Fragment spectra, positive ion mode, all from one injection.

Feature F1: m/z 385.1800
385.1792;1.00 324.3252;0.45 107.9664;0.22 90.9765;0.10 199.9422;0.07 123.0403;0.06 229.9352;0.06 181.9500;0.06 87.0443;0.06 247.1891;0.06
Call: Fragments with one fitting formula: 87.0443 C4H7O2+. Retention 12.2 min.

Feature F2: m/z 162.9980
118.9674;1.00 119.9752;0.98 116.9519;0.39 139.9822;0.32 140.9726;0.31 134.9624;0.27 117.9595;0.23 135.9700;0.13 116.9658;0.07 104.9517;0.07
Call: Likely inorganic or metal-containing ion. Retention 15.0 min.

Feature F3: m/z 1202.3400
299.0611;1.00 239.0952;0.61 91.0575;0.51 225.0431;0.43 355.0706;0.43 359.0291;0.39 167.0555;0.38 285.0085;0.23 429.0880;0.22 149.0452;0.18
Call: Likely siloxane background ion. Retention 12.3 min.

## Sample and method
Source given for the study: environmental samples
MS platform: Q Exactive
Preparation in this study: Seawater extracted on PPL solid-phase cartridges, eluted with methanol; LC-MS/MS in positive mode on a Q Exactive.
Extract: PPL solid-phase extraction
Material: seawater dissolved organic matter
Method: positive mode
Dataset: Marine DOM Hawaii K-Bay Survey
